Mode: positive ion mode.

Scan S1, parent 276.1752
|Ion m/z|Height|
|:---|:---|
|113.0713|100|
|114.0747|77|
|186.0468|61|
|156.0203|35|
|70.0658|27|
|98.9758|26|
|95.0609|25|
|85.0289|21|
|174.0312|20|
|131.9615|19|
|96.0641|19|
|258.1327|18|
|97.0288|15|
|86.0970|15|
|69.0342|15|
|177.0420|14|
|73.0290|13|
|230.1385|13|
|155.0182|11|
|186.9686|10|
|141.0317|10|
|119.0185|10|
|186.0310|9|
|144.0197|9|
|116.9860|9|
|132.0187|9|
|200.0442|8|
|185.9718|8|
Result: Likely inorganic or metal-containing ion. This scan alone may not settle the call. Observed at 16 s.

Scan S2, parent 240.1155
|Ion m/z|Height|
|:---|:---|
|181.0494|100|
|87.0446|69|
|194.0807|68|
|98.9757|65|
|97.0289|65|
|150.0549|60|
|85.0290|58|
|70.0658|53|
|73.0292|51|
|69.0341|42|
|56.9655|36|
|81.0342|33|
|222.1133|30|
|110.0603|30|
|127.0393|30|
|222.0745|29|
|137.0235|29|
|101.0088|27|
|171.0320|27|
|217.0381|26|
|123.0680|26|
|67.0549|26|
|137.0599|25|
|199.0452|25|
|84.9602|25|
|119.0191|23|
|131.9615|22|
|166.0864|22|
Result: Likely metal adduct ion. This scan alone may not settle the call. Observed at 18 s.

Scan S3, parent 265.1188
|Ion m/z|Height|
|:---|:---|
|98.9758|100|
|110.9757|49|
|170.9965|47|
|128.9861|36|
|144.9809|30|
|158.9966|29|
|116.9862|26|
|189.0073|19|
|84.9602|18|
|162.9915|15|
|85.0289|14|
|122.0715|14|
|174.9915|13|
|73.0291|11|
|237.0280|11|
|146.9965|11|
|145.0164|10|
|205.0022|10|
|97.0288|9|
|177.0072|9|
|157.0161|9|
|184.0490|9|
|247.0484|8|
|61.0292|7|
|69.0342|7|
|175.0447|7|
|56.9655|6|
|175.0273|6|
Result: Likely calcium adduct ion: CaC7H21N4O4+. Observed at 20 s.

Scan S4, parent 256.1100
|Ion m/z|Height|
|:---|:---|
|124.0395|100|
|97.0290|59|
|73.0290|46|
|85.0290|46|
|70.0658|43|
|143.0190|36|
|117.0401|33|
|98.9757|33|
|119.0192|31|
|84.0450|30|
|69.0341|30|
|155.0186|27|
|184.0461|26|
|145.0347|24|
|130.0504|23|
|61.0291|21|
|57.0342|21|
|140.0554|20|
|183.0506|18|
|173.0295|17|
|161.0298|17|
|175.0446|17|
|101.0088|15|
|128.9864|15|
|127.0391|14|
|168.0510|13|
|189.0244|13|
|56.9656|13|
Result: Likely inorganic or metal-containing ion. This scan alone may not settle the call. Observed at 21 s.

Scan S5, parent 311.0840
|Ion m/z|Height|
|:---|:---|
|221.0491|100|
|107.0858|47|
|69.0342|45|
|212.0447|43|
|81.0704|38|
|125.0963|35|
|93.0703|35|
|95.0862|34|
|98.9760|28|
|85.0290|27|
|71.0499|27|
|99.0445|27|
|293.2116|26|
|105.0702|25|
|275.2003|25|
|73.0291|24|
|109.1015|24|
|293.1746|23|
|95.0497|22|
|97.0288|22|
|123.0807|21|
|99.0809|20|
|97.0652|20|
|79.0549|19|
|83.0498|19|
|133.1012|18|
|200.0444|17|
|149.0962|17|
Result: Likely calcium adduct ion: CaC10H23O6S+. This scan alone may not settle the call. Observed at 23 s.

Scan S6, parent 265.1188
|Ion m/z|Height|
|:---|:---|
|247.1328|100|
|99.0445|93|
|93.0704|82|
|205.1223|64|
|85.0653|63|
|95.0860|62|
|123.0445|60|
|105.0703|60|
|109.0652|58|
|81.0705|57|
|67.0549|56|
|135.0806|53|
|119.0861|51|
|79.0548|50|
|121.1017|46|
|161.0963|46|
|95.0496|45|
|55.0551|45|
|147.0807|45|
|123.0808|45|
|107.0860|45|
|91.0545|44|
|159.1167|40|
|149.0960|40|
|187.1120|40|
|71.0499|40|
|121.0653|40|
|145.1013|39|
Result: Ion formula C13H17N2O4+; adduct and structure open. Likely class: Carboxylic acids and derivatives. This scan alone may not settle the call. Observed at 56 s.

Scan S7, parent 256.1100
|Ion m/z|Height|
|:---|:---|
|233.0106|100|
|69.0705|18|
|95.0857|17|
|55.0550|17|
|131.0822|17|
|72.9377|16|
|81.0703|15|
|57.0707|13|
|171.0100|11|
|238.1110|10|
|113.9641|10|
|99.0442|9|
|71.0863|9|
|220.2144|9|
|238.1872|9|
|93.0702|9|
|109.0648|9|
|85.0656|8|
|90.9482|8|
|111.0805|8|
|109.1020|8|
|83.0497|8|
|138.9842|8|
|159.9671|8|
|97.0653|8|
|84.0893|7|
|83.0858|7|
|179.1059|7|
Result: By mass alone: 95.0857 C7H11+, 81.0703 C6H9+, 69.0705 C5H9+, 57.0707 C4H9+, 55.0550 C4H7+. Observed at 98 s.

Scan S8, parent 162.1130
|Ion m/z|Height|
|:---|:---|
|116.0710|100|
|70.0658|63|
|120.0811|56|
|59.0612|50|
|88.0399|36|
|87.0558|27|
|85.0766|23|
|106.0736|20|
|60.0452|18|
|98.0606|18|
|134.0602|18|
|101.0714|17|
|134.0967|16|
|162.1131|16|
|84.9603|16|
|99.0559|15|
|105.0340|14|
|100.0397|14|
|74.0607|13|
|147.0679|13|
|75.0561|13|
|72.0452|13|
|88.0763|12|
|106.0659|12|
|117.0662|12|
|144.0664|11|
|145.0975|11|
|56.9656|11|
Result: Precursor loses C2H6O to 116.0710. Fragment formulas: 116.0710 C5H10NO2+, 100.0397 C4H6NO2+, 98.0606 C5H8NO+, 88.0399 C3H6NO2+, 70.0658 C4H8N+, 60.0452 C2H6NO+. Ion formula C7H16NO3+; adduct and structure open. Observed at 105 s.

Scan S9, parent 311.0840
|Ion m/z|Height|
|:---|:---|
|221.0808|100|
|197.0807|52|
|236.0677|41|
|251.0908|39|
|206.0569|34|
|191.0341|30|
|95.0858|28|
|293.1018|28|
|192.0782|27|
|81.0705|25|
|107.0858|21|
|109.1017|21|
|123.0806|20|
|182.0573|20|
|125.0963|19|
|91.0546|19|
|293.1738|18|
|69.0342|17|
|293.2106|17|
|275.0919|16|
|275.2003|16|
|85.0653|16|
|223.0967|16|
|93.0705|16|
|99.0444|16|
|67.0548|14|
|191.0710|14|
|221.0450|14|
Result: Likely calcium adduct ion: CaC16H17NO3+. This scan alone may not settle the call. Observed at 106 s.

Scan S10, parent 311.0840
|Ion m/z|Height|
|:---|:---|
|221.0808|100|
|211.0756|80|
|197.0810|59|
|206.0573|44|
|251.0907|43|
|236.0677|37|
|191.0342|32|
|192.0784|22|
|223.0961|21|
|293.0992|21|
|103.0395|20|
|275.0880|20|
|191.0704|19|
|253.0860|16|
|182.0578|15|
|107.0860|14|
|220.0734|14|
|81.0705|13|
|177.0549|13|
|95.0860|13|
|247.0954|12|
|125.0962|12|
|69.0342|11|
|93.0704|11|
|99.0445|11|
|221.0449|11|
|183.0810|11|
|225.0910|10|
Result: Likely calcium adduct ion: CaC16H17NO3+. This scan alone may not settle the call. Observed at 128 s.

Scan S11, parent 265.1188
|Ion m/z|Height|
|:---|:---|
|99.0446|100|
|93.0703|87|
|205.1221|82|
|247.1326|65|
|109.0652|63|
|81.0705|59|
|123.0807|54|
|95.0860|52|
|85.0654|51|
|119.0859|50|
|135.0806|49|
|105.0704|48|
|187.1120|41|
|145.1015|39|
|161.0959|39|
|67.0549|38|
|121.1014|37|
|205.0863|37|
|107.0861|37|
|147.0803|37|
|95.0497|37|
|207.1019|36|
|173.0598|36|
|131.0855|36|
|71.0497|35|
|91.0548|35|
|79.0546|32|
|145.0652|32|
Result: Likely Phenylacetylglutamine, NC(=O)CCC(NC(=O)Cc1ccccc1)C(=O)O (C13H16N2O4, [M+H]+). Likely class: Carboxylic acids and derivatives. This scan alone may not settle the call. Observed at 136 s.
Ranked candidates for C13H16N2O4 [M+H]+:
  Phenylacetylglutamine, NC(=O)CCC(NC(=O)Cc1ccccc1)C(=O)O: 0.71
  other: 0.29

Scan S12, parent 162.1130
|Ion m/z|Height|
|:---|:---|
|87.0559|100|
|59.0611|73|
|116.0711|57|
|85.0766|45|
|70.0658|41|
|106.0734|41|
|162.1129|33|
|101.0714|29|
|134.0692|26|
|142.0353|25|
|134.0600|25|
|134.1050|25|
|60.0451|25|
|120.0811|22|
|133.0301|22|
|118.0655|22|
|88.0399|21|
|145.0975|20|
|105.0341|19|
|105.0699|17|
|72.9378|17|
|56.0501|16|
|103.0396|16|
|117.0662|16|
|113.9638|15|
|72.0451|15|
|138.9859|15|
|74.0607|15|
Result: Precursor loses C2H6O to 116.0711, C3H9N to 103.0396. Fragments: 116.0711 C5H10NO2+, 70.0658 C4H8N+, 60.0451 C2H6NO+. Ion formula C7H16NO3+; adduct and structure open. Observed at 140 s.

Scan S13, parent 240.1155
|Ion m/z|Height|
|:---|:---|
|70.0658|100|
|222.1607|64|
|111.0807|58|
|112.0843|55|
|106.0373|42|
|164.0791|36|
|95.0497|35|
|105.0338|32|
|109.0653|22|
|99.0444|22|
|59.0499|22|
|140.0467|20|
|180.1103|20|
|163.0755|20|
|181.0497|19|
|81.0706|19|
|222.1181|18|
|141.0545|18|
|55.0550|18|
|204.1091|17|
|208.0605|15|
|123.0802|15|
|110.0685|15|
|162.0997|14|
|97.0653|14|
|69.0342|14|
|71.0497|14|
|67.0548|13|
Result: By mass alone: 95.0497 C6H7O+, 81.0706 C6H9+, 70.0658 C4H8N+, 59.0499 C3H7O+, 55.0550 C4H7+. Observed at 166 s.

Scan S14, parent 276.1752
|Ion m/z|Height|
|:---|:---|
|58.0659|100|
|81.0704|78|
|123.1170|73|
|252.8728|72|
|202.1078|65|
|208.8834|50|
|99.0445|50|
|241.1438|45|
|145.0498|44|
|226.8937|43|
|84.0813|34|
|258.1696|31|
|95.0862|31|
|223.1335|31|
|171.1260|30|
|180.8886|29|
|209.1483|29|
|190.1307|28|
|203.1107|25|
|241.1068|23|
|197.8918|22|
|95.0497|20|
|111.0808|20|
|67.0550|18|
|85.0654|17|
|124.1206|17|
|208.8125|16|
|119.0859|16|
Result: By mass alone: 123.1170 C9H15+, 95.0862 C7H11+, 84.0813 C5H10N+, 81.0704 C6H9+, 58.0659 C3H8N+. Candidate ion formulas, none certain: C20H22N+ (score 0.41, explains 29%). Observed at 171 s.

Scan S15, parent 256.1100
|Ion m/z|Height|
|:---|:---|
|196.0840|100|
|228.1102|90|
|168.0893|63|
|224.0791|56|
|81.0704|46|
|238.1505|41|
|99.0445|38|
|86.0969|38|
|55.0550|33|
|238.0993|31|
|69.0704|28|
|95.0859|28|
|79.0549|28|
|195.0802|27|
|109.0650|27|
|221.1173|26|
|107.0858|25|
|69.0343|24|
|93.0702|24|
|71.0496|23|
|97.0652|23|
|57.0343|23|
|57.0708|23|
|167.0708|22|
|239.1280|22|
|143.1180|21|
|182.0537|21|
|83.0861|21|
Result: Precursor loses H2O to 238.0993. By mass alone: 95.0859 C7H11+, 86.0969 C5H12N+, 81.0704 C6H9+, 69.0704 C5H9+, 55.0550 C4H7+. Observed at 190 s.

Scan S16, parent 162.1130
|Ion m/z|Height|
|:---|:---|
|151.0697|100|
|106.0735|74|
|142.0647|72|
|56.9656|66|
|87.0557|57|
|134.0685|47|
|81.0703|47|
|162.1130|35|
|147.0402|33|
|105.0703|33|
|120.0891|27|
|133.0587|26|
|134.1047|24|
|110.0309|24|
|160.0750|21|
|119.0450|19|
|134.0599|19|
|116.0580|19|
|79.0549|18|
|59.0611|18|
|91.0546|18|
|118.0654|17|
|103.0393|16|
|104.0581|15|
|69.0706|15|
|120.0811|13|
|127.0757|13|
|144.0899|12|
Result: Precursor loses H2O + NH3 to 127.0757, C3H9N to 103.0393. Fragments: 103.0393 C4H7O3+, 91.0546 C7H7+, 81.0703 C6H9+, 79.0549 C6H7+. Tentative composition C7H16NO3+. Much of the strong signal is not assigned to this ion. Observed at 195 s.

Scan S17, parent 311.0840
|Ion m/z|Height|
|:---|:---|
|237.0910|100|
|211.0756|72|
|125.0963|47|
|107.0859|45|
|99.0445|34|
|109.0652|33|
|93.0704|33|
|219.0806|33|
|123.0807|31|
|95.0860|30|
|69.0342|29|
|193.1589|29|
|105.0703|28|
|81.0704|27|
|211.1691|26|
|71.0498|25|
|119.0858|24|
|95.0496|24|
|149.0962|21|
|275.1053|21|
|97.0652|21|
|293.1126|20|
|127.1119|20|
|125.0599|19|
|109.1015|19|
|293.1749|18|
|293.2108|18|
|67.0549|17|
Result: By mass alone: 107.0859 C8H11+, 105.0703 C8H9+, 95.0860 C7H11+, 93.0704 C7H9+, 69.0342 C4H5O+. Candidate ion formulas, none certain: C19H16ClO2+ (score 0.41, explains 91%); C18H16O3P+ (score 0.39, explains 87%). Observed at 203 s.

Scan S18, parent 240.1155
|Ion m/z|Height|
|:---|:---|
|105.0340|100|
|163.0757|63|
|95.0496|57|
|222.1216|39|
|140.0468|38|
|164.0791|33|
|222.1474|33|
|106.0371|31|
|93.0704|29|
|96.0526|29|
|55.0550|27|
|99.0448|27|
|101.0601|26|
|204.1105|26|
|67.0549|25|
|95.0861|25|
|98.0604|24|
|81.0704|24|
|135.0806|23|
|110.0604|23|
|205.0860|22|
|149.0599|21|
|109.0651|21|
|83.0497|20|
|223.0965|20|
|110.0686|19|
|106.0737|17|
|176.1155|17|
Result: By mass alone: 95.0861 C7H11+, 93.0704 C7H9+, 81.0704 C6H9+, 67.0549 C5H7+, 55.0550 C4H7+. Candidate ion formulas, none certain: C13H19ClNO+ (score 0.09, explains 57%). Observed at 215 s.

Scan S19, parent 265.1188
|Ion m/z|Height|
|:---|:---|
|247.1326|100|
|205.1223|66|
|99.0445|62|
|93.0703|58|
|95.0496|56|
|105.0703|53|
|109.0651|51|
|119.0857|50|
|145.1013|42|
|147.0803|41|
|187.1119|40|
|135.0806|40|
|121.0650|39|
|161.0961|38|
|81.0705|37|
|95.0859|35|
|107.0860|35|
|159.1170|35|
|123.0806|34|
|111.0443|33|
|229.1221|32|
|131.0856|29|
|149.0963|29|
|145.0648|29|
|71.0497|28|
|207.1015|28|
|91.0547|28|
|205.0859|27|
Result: Ion formula C13H17N2O4+; adduct and structure open. Likely class: Carboxylic acids and derivatives. This scan alone may not settle the call. Observed at 223 s.

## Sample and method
Source given for the study: chemicals
Mass spectrometer: Q Exactive Plus
Preparation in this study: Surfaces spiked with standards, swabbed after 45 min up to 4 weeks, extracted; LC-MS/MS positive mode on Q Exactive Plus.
This injection: time: 45 min; material: hydroxybupropion; setting: Metal surface; dose: 0.05 uM
Title: Swabbing Project Massive Documents data
